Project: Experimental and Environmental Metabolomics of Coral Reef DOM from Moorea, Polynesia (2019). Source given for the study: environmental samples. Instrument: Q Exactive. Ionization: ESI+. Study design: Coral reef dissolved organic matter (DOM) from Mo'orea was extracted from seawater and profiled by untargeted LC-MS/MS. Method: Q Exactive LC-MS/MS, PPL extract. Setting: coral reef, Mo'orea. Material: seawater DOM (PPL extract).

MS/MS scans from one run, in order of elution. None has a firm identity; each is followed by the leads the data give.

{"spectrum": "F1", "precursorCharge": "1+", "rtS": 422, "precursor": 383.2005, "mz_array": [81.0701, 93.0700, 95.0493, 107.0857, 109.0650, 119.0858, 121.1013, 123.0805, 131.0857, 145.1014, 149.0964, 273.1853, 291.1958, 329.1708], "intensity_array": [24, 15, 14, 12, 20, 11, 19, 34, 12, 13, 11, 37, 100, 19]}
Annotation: Formula candidates: C19H31N2O4S+ 0.20. Small ions: 149.0964 C10H13O+, 145.1014 C11H13+, 131.0857 C10H11+, 123.0805 C8H11O+, 121.1013 C9H13+, 119.0858 C9H11+, 109.0650 C7H9O+, 107.0857 C8H11+, 95.0493 C6H7O+, 93.0700 C7H9+, 81.0701 C6H9+.

{"spectrum": "F2", "precursorCharge": "1+", "rtS": 427, "precursor": 360.1920, "mz_array": [83.0492, 106.0652, 107.0492, 132.0445, 134.0602, 150.0551, 155.0704, 156.0740, 227.1183, 253.0975, 271.1080, 289.1185, 289.1771, 325.2012], "intensity_array": [1, 35, 10, 14, 100, 62, 2, 2, 15, 12, 45, 7, 1, 1], "label": ["", "C7H8N+", "C7H7O+", "C8H6NO+", "C8H8NO+", "C8H8NO2+", "", "", "C14H15N2O+", "", "C15H15N2O3+ loss of C4H11NO", "C15H17N2O4+ loss of C4H9N", "", ""]}
Annotation: Ion formula probably C19H26N3O4+. Estimated probability 0.62.
Possible structures for C19H22N2O4 [M+NH4]+ (probability): CC(C)(CO)OC(=O)Nc1ccc(Cc2ccc(NC=O)cc2)cc1 (in silico) 12% | not listed 88%

{"spectrum": "F3", "precursorCharge": "1+", "rtS": 472, "precursor": 187.0964, "mz_array": [83.0494, 89.0235, 99.0806, 101.0598, 103.0391, 109.1013, 111.0442, 115.0755, 127.0755, 129.0547, 143.0706, 145.1013, 155.0704, 187.0968], "intensity_array": [15, 6, 8, 8, 6, 5, 30, 7, 8, 14, 3, 3, 100, 64], "label": ["C5H7O+", "C3H5O3+ loss of C6H10O", "C6H11O+ loss of C3H4O3", "C5H9O2+ loss of C4H6O2", "C4H7O3+ loss of C5H8O", "C8H13+ loss of CH2O4", "C6H7O2+ loss of C3H8O2", "C6H11O2+ loss of C3H4O2", "C7H11O2+ loss of C2H4O2", "", "", "", "C8H11O3+ loss of CH4O", "precursor"]}
Annotation: Ion C9H15O4+, likely [M+H]+ of C9H14O4; structure open. Estimated probability 0.75.

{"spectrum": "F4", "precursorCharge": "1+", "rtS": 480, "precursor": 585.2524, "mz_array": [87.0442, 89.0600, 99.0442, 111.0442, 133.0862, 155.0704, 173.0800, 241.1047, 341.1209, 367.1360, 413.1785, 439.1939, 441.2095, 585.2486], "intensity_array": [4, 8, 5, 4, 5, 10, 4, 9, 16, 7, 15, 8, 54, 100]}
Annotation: Neutral losses: C6H10O4 to 439.1939. Small ions: 155.0704 C8H11O3+, 133.0862 C6H13O3+, 111.0442 C6H7O2+, 99.0442 C5H7O2+, 89.0600 C4H9O2+, 87.0442 C4H7O2+.

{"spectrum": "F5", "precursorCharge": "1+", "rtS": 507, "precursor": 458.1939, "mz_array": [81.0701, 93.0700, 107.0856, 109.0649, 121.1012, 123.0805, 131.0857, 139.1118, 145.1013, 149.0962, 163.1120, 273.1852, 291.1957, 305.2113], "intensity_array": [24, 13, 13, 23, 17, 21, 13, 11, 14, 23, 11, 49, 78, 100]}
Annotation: Formula candidates: C21H33NO8P+ 0.81. Under C21H33NO8P+: fragment formulas: 305.2113 C19H29O3+, 291.1957 C18H27O3+, 273.1852 C18H25O2+, 163.1120 C11H15O+, 149.0962 C10H13O+, 145.1013 C11H13+, 139.1118 C9H15O+, 131.0857 C10H11+, 123.0805 C8H11O+, 121.1012 C9H13+, 109.0649 C7H9O+, 107.0856 C8H11+, 93.0700 C7H9+, 81.0701 C6H9+.

{"spectrum": "F6", "precursorCharge": "1+", "rtS": 513, "precursor": 452.2860, "mz_array": [83.0493, 99.0441, 101.0598, 111.0442, 117.0547, 129.0547, 147.0653, 171.1018, 183.1018, 201.1122, 227.0916, 281.1383, 299.1492, 371.2070], "intensity_array": [7, 65, 24, 64, 10, 100, 76, 76, 21, 14, 14, 10, 39, 69], "label": ["C5H7O+", "C5H7O2+", "C5H9O2+", "C6H7O2+", "C5H9O3+", "", "C6H11O4+", "C9H15O3+", "C10H15O3+", "C10H17O4+", "C11H15O5+", "", "", "C19H31O7+ loss of C2H11NO2"]}
Annotation: Ion C21H42NO9+, likely [M+NH4]+ of C21H38O9; structure open. Estimated probability 0.72.

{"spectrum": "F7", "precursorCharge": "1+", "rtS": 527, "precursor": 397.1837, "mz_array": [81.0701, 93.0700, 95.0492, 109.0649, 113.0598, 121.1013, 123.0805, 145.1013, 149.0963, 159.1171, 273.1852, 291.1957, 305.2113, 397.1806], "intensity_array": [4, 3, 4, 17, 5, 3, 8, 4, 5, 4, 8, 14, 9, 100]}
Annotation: Formula candidates: C24H29O3S+ 0.39. Small ions: 159.1171 C12H15+, 149.0963 C10H13O+, 145.1013 C11H13+, 123.0805 C8H11O+, 121.1013 C9H13+, 113.0598 C6H9O2+, 109.0649 C7H9O+, 95.0492 C6H7O+, 93.0700 C7H9+, 81.0701 C6H9+.

{"spectrum": "F8", "precursorCharge": "1+", "rtS": 542, "precursor": 520.3119, "mz_array": [83.0494, 85.0650, 101.0598, 111.0441, 129.0547, 147.0653, 183.1018, 201.1123, 213.1122, 231.1230, 285.1699, 303.1804, 329.1595, 413.2174], "intensity_array": [68, 99, 42, 91, 88, 47, 27, 93, 23, 60, 16, 8, 9, 100], "label": ["C5H7O+", "C5H9O+", "C5H9O2+", "C6H7O2+", "", "C6H11O4+", "C10H15O3+", "C10H17O4+", "C11H17O4+", "C11H19O5+", "C15H25O5+", "C15H27O6+", "C16H25O7+", ""]}
Annotation: Ion C25H46NO10+, likely [M+NH4]+ of C25H42O10; structure open. Estimated probability 0.90.

{"spectrum": "F9", "precursorCharge": "1+", "rtS": 588, "precursor": 808.4327, "mz_array": [83.0493, 101.0598, 111.0442, 129.0547, 147.0653, 155.0704, 173.0810, 183.1017, 201.1122, 227.1280, 329.1599, 373.1861, 401.2177, 573.2911], "intensity_array": [11, 30, 73, 74, 36, 39, 80, 32, 100, 9, 10, 38, 15, 14], "label": ["C5H7O+", "C5H9O2+", "C6H7O2+", "", "C6H11O4+", "C8H11O3+", "C8H13O4+", "C10H15O3+", "C10H17O4+", "C12H19O4+", "C16H25O7+", "C18H29O8+", "C20H33O8+", "C28H45O12+"]}
Annotation: Ion C38H66NO17+, likely [M+NH4]+ of C38H62O17; structure open. Estimated probability 0.79.

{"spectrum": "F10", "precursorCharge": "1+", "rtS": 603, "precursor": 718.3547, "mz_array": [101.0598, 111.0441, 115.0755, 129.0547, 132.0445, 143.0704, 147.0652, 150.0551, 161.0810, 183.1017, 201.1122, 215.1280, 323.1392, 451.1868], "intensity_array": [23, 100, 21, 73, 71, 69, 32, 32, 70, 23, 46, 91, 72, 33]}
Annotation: Formula candidates: C36H52N3O12+ 0.19. Small ions: 161.0810 C7H13O4+, 147.0652 C6H11O4+, 143.0704 C7H11O3+, 115.0755 C6H11O2+, 111.0441 C6H7O2+, 101.0598 C5H9O2+.

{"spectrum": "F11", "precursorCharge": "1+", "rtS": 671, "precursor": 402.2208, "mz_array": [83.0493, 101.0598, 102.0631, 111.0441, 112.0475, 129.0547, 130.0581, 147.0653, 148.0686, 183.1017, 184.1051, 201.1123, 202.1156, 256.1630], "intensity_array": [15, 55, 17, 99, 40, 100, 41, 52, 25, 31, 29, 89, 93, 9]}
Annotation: Likely (AA-BD)2 cylic, O=C1CCCCC(=O)OCCCCOC(=O)CCCCC(=O)OCCCCO1 (C20H32O8, [M+H]+). Likely class: Carboxylic acids and derivatives. What was isolated is the M+1 isotope of that ion. Estimated probability 0.72.

{"spectrum": "F12", "precursorCharge": "1+", "rtS": 678, "precursor": 544.4573, "mz_array": [81.0699, 83.0858, 89.0598, 93.0701, 97.1015, 109.1014, 133.0860, 133.1009, 151.1120, 177.1124, 200.1646, 239.1492, 299.2592, 467.3739], "intensity_array": [5, 8, 100, 6, 6, 6, 74, 13, 13, 11, 6, 99, 6, 45], "label": ["C6H9+", "C6H11+", "", "C7H9+", "C7H13+", "C8H13+", "", "C10H13+", "C10H15O+", "", "C11H22NO2+", "C10H23O6+", "C18H35O3+", "C28H51O5+ loss of C3H11NO"]}
Annotation: Ion C31H62NO6+, likely [M+NH4]+ of C31H58O6; structure open. Estimated probability 0.72.

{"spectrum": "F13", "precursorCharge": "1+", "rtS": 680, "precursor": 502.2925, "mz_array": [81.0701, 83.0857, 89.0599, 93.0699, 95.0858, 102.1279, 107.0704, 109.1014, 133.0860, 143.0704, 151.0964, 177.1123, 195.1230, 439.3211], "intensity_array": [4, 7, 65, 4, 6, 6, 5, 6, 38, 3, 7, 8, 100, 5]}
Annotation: Formula candidates: C25H45NO7P+ 0.47. Small ions: 151.0964 C6H15O4+, 133.0860 C6H13O3+, 109.1014 C8H13+, 107.0704 C4H11O3+, 102.1279 C6H16N+, 95.0858 C7H11+, 89.0599 C4H9O2+, 83.0857 C6H11+.

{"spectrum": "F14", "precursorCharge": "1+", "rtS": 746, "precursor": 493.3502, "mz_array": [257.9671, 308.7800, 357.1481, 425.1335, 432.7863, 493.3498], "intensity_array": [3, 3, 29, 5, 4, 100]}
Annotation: Composition C27H50NaO6+; not identified further. This ion alone may not settle the call.

{"spectrum": "F15", "precursorCharge": "1+", "rtS": 753, "precursor": 516.4256, "mz_array": [81.0701, 83.0857, 95.0855, 97.1012, 109.1012, 111.1169, 133.1010, 155.1068, 173.1174, 245.2266, 263.2370, 281.2475, 299.2583, 313.2739], "intensity_array": [33, 32, 33, 37, 35, 19, 16, 23, 24, 52, 62, 42, 100, 33], "label": ["C6H9+", "C6H11+", "C7H11+", "C7H13+", "C8H13+", "C8H15+", "C10H13+", "C9H15O2+", "C9H17O3+", "C18H29+", "C18H31O+", "C18H33O2+", "C18H35O3+", "C19H37O3+"]}
Annotation: Ion C29H58NO6+, likely [M+NH4]+ of C29H54O6; structure open. A better scan would help confirm this. Estimated probability 0.90.

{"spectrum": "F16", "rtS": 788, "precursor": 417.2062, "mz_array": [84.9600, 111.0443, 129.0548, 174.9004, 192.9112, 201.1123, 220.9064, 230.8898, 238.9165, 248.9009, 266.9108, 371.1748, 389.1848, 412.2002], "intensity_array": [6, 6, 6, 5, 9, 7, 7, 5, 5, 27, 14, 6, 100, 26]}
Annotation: Small ions: 111.0443 C6H7O2+.
